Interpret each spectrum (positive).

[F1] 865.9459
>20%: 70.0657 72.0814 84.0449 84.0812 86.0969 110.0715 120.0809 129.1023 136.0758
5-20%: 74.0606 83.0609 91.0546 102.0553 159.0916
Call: Low-mass fragments fit 159.0916 C10H11N2+, 120.0809 C8H10N+, 102.0553 C4H8NO2+, 91.0546 C7H7+, 86.0969 C5H12N+, 84.0812 C5H10N+, 84.0449 C4H6NO+, 83.0609 C4H7N2+, 74.0606 C3H8NO+, 72.0814 C4H10N+, 70.0657 C4H8N+. Commonly read as 120.0809 (phenylalanine immonium), 84.0812 (lysine or pipecolate immonium), 84.0449 (glutamate or glutamine fragment), though other structures fit. Eluted at 2.6 min.

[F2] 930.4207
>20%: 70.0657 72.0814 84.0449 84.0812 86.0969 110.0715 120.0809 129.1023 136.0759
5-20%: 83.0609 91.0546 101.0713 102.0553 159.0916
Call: Low-mass fragments fit 159.0916 C10H11N2+, 120.0809 C8H10N+, 102.0553 C4H8NO2+, 101.0713 C4H9N2O+, 91.0546 C7H7+, 86.0969 C5H12N+, 84.0812 C5H10N+, 84.0449 C4H6NO+, 83.0609 C4H7N2+, 72.0814 C4H10N+, 70.0657 C4H8N+. Commonly read as 159.0916 (tryptophan immonium), 120.0809 (phenylalanine immonium), 84.0812 (lysine or pipecolate immonium), though other structures fit. Eluted at 2.6 min.

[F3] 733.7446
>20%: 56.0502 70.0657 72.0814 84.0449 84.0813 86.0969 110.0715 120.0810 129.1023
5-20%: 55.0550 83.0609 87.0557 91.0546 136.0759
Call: Low-mass fragments fit 120.0810 C8H10N+, 91.0546 C7H7+, 87.0557 C3H7N2O+, 86.0969 C5H12N+, 84.0813 C5H10N+, 84.0449 C4H6NO+, 83.0609 C4H7N2+, 72.0814 C4H10N+, 70.0657 C4H8N+, 56.0502 C3H6N+, 55.0550 C4H7+. Commonly read as 120.0810 (phenylalanine immonium), 84.0813 (lysine or pipecolate immonium), 84.0449 (glutamate or glutamine fragment), though other structures fit. Eluted at 2.6 min.

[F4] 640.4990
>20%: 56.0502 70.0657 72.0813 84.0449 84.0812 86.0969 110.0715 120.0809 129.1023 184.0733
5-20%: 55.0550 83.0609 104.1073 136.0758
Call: Low-mass fragments fit 120.0809 C8H10N+, 104.1073 C5H14NO+, 86.0969 C5H12N+, 84.0812 C5H10N+, 84.0449 C4H6NO+, 83.0609 C4H7N2+, 72.0813 C4H10N+, 70.0657 C4H8N+, 56.0502 C3H6N+, 55.0550 C4H7+. Commonly read as 120.0809 (phenylalanine immonium), 104.1073 (choline), 84.0812 (lysine or pipecolate immonium), though other structures fit. Eluted at 2.6 min.

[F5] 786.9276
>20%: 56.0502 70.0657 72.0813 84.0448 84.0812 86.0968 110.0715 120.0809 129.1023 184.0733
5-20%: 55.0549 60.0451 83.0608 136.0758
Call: Low-mass fragments fit 120.0809 C8H10N+, 110.0715 C5H8N3+, 86.0968 C5H12N+, 84.0812 C5H10N+, 84.0448 C4H6NO+, 83.0608 C4H7N2+, 72.0813 C4H10N+, 70.0657 C4H8N+, 60.0451 C2H6NO+, 56.0502 C3H6N+, 55.0549 C4H7+. Commonly read as 120.0809 (phenylalanine immonium), 110.0715 (histidine immonium), 84.0812 (lysine or pipecolate immonium), though other structures fit. Eluted at 2.6 min.

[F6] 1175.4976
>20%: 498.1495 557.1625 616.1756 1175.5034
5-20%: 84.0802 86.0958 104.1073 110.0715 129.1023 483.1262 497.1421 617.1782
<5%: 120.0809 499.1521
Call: Low-mass fragments fit 110.0715 C5H8N3+, 104.1073 C5H14NO+, 86.0958 C5H12N+, 84.0802 C5H10N+. Commonly read as 104.1073 (choline), though other structures fit. Eluted at 2.8 min.

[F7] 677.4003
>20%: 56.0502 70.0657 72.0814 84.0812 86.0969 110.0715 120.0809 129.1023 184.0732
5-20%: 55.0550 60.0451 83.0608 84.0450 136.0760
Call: Low-mass fragments fit 120.0809 C8H10N+, 86.0969 C5H12N+, 84.0812 C5H10N+, 84.0450 C4H6NO+, 83.0608 C4H7N2+, 72.0814 C4H10N+, 70.0657 C4H8N+, 60.0451 C2H6NO+, 56.0502 C3H6N+, 55.0550 C4H7+. Commonly read as 120.0809 (phenylalanine immonium), 84.0812 (lysine or pipecolate immonium), 70.0657 (proline immonium), though other structures fit. Eluted at 5.7 min.

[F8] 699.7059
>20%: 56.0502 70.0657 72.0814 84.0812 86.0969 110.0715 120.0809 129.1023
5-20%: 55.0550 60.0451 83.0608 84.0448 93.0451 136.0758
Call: Low-mass fragments fit 120.0809 C8H10N+, 93.0451 C5H5N2+, 86.0969 C5H12N+, 84.0812 C5H10N+, 84.0448 C4H6NO+, 83.0608 C4H7N2+, 72.0814 C4H10N+, 70.0657 C4H8N+, 60.0451 C2H6NO+, 56.0502 C3H6N+, 55.0550 C4H7+. Commonly read as 120.0809 (phenylalanine immonium), 84.0812 (lysine or pipecolate immonium), 70.0657 (proline immonium), though other structures fit. Eluted at 5.7 min.

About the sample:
Organism: Golden Syrian hamster
MS platform: Q Exactive Plus
Preparation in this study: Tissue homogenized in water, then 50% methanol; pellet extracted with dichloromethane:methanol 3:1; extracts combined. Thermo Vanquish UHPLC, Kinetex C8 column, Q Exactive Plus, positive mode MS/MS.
Material: spleen
Health: infected with Leishmania donovani
Method: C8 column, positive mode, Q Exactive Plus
Treatment: antibiotics
Study: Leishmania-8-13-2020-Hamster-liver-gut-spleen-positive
